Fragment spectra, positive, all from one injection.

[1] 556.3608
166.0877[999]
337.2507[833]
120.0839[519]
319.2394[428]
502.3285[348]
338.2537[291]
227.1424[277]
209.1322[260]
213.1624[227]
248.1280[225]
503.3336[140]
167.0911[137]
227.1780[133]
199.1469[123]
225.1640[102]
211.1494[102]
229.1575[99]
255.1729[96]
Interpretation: Ion formula probably C33H50NO6+. This ion alone may not settle the call. Observed at 5.7 min.

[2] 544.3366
184.0745[999] C5H15NO4P+
483.2480[169]
104.1109[112]
146.9836[94] C4H4O4P+
484.2484[51]
185.0770[49]
337.2721[46]
Interpretation: Probably LPC 20:4, C28H50NO7P, as [M+H]+. (p = 0.73). Observed at 6.4 min.

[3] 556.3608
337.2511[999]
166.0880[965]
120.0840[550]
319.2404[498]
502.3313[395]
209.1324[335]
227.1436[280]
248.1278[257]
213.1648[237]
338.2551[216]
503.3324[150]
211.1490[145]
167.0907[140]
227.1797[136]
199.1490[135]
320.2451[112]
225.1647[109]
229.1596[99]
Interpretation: Composition C33H50NO6+; not identified further. Observed at 5.7 min.

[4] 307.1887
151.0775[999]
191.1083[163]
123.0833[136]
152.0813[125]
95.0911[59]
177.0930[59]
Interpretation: Composition C18H27O4+; not identified further. A better scan would help confirm this. Some main peaks are unassigned, so the spectrum may be mixed. Observed at 5.8 min.

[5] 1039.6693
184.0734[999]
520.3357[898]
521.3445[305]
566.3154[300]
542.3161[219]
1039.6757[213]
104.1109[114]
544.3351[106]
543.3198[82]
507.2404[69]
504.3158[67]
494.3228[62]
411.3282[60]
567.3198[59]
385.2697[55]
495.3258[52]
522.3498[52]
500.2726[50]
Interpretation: Ion formula probably C52H101N2O14P2+. A better scan would help confirm this. Some main peaks are unassigned, so the spectrum may be mixed. Observed at 6.3 min.

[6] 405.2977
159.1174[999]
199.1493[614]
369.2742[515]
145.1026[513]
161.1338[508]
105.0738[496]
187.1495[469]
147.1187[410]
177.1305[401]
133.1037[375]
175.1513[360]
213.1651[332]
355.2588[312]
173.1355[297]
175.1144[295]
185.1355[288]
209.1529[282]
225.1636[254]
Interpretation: Composition C25H41O4+; not identified further. Some main peaks are unassigned, so the spectrum may be mixed. Observed at 6.0 min.

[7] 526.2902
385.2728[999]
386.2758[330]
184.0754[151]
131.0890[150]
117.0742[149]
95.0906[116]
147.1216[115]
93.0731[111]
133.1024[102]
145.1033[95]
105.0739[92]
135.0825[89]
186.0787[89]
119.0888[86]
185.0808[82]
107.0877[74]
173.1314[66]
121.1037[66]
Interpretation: Composition C27H45NO7P+; not identified further. A better scan would help confirm this. Observed at 6.3 min.

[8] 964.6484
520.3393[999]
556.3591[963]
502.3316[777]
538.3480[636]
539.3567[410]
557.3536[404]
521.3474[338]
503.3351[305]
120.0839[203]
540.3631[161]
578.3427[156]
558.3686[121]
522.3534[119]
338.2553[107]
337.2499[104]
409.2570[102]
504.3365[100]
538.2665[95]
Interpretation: No formula scored well. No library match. Observed at 5.8 min.

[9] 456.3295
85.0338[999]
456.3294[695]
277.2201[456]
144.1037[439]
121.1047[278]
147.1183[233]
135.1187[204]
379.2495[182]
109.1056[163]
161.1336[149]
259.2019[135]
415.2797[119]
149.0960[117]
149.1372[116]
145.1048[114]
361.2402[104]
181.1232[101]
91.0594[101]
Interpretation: No formula scored well. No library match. Observed at 5.8 min.

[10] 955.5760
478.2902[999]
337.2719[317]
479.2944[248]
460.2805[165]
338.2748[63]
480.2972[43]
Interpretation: Ion formula probably C46H89N2O14P2+. Likely class: Glycerophospholipids. (p = 0.82). Observed at 6.3 min.

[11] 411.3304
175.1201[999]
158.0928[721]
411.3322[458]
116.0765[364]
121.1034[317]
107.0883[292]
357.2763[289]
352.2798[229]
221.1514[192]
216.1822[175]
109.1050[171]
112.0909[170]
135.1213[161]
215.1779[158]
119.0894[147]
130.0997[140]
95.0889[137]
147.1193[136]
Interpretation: Tentatively the lipid FA 16:1 amide of arginine (C22H42N4O3, [M+H]+). Observed at 6.3 min.

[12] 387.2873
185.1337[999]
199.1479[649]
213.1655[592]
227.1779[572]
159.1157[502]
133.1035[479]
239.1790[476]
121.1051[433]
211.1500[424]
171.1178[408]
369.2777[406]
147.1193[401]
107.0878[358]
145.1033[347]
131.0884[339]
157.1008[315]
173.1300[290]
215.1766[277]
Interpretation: Composition C25H39O3+; not identified further. A better scan would help confirm this. Observed at 6.1 min.

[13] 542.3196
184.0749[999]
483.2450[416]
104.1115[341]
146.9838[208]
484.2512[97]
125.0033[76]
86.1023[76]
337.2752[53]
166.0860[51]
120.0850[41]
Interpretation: Composition C26H50NNaO7P+; not identified further. A better scan would help confirm this. Observed at 6.5 min.

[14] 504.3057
184.0739[999] C5H15NO4P+
363.2873[288]
104.1104[155]
313.2711[110]
86.1029[106]
125.0036[94]
364.2886[91]
146.9830[84]
459.2451[73]
Interpretation: Ion formula probably C25H47NO7P+. A better scan would help confirm this. (p = 0.81). Observed at 6.5 min.

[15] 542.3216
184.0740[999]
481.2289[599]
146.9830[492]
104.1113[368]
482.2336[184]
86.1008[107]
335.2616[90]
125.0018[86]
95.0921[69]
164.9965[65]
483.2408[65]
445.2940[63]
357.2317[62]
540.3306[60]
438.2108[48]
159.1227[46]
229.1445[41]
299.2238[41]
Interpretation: Tentatively the lipid LPC 20:5 (C28H48NO7P, [M+H]+). Observed at 6.1 min.

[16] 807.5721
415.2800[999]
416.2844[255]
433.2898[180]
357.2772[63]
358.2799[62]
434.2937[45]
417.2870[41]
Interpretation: Composition C48H80NaO8+; not identified further. A better scan would help confirm this. Observed at 6.2 min.

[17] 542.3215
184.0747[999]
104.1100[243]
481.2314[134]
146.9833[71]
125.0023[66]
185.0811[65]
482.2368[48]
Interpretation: Composition C28H49NO7P+; not identified further. A better scan would help confirm this. Observed at 6.1 min.

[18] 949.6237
184.0750[999] C12H10NO+
496.3378[961] C24H51NO7P+
518.3215[274]
497.3387[221]
498.3458[74]
519.3229[67]
185.0778[58]
459.2526[48]
542.3176[41]
Interpretation: Ion formula probably C52H90N2O11P+. This ion alone may not settle the call. (p = 0.57). Observed at 6.5 min.

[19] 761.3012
299.1380[999] C17H19N2O3+
475.1675[310]
300.1400[132]
476.1762[84] C20H30NO12+
Interpretation: [M+H]+ of C39H44N4O12; a weak lead is Bilirubin glucuronide, C=CC1=C(C)C(=Cc2[nH]c(Cc3[nH]c(C=C4NC(=O)C(C)=C4C=C)c(C)c3CCC(=O)O)c(CCC(=O)OC3OC(C(=O)O)C(O)C(O)C3O)c2C)NC1=O or something close to it. Likely class: Tetrapyrroles and derivatives. (p = 0.52). Observed at 5.7 min.
Chance of each structure for C39H44N4O12 [M+H]+: Bilirubin glucuronide, C=CC1=C(C)C(=Cc2[nH]c(Cc3[nH]c(C=C4NC(=O)C(C)=C4C=C)c(C)c3CCC(=O)O)c(CCC(=O)OC3OC(C(=O)O)C(O)C(O)C3O)c2C)NC1=O 23%; mono(glucosyluronic acid)bilirubin, C=CC1=C(C)C(=Cc2[nH]c(Cc3[nH]c(C=C4NC(=O)C(C)=C4C=C)c(C)c3CCC(=O)OC3OC(C(=O)O)C(O)C(O)C3O)c(CCC(=O)O)c2C)NC1=O 21%; C=CC1=C(C)C(=Cc2[nH]c(Cc3[nH]c(C=C4NC(=O)C(C)=C4C=C)c(C)c3CCC(=O)O)c(CCC(=O)OC3C(O)C(O)OC(C(=O)O)C3O)c2C)NC1=O 3%; C=CC1=C(C)C(=Cc2[nH]c(Cc3[nH]c(C=C4NC(=O)C(C)=C4C=C)c(C)c3CCC(=O)O)c(CCC(=O)OC3C(O)OC(C(=O)O)C(O)C3O)c2C)NC1=O 3%; something else 50%

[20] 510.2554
510.2570[999] precursor
413.2031[391] C21H30N2NaO5+ (loss of C5H7NO)
254.1180[187] C16H16NO2+
138.0556[143] C7H8NO2+
300.1241[112] C17H18NO4+
367.1989[105] C20H28N2NaO3+ (loss of C6H9NO3)
107.0883[80]
187.0385[67] C11H7O3+
157.0939[66]
368.2013[66]
271.1722[65]
184.0728[61]
478.2304[61] C25H33N3NaO5+ (loss of CH4O)
267.1634[54] C18H21NO+•
414.2026[54]
335.2334[54]
189.1333[52]
223.0770[52]
Interpretation: Ion formula probably C26H37N3NaO6+. This ion alone may not settle the call. (p = 0.75). Observed at 5.7 min.

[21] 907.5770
542.3186[999]
313.2745[672] C19H37O3+
184.0735[327] C5H15NO4P+
518.3134[303]
483.2510[240]
459.2476[186]
314.2804[168]
543.3271[144] C25H52O10P+
519.3180[112]
520.3446[85]
104.1070[84] C5H14NO+
496.3432[78] C31H46NO4+
315.2783[72]
516.2424[54]
454.2907[53]
460.2589[53] C19H44NO7P2+
534.2942[52] C22H50NO9P2+
105.1130[52]
Interpretation: Ion formula probably C42H89N2O14P2+. A better scan would help confirm this. (p = 0.79). Observed at 6.5 min.

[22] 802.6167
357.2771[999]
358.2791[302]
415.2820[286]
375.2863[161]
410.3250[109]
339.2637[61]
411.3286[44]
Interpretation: Ion formula probably C48H84NO8+. This ion alone may not settle the call. Observed at 6.2 min.

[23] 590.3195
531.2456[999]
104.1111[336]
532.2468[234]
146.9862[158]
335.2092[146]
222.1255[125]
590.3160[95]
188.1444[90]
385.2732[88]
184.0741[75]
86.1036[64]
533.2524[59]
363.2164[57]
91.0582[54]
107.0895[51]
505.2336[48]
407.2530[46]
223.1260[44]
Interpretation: Composition C30H50NNaO7P+; not identified further. Observed at 6.4 min.

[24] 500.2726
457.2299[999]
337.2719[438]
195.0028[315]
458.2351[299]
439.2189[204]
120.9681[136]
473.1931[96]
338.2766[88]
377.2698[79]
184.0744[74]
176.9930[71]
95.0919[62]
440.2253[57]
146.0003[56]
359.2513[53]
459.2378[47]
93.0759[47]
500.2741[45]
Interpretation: Composition C23H44NNaO7P+; not identified further. Observed at 6.3 min.

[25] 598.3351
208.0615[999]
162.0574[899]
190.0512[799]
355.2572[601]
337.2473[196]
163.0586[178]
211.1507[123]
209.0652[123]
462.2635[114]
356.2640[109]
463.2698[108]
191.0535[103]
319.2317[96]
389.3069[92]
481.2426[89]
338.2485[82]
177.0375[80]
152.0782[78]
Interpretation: No formula scored well. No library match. Observed at 6.1 min.

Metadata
Source: Mus musculus
Mass spectrometer: maXis 4G
Sample: extract: methanol-water (7:3); material: ileum; treatment: taurocholic acid gavage
Dataset: Bile acids gavage experiment
Tags: bile acids, mice
Accession: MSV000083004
